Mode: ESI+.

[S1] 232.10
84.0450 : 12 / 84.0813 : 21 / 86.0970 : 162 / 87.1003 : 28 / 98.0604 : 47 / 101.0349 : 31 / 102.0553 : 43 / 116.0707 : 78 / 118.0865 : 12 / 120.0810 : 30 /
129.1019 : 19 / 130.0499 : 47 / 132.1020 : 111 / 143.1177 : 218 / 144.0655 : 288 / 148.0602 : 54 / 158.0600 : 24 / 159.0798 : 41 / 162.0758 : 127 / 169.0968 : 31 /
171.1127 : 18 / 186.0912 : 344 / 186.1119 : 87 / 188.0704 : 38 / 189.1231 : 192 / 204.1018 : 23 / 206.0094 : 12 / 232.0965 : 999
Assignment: By mass alone: 171.1127 C8H15N2O2+, 144.0655 C6H10NO3+, 132.1020 C6H14NO2+, 130.0499 C5H8NO3+, 116.0707 C5H10NO2+, 102.0553 C4H8NO2+, 98.0604 C5H8NO+, 86.0970 C5H12N+, 84.0813 C5H10N+. Possible markers: 86.0970 (leucine or isoleucine immonium). No confident formula. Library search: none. RT 2.3 min.

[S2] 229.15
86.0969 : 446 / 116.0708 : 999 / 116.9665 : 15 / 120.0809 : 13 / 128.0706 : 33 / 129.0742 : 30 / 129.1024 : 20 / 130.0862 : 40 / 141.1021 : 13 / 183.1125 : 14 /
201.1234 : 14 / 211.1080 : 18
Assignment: By mass alone: 86.0969 C5H12N+. Possible markers: 86.0969 (leucine or isoleucine immonium). No confident formula. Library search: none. RT 2.3 min.

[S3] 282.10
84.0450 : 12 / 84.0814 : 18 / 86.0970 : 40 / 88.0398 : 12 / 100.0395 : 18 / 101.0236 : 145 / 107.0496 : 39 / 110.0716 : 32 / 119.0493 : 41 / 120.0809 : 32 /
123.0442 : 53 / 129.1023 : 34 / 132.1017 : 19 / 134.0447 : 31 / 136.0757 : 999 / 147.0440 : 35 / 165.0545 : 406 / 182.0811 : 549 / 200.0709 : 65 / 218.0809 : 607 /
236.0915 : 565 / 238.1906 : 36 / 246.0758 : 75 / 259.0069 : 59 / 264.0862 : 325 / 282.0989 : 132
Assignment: By mass alone: 136.0757 C8H10NO+, 123.0442 C7H7O2+, 101.0236 C4H5O3+. Possible markers: 136.0757 (tyrosine immonium). No confident formula. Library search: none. RT 2.3 min.

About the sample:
Organism: Homo sapiens
MS platform: Q Exactive
Material: feces
Method: Q Exactive
Title: AMG SeedGrant
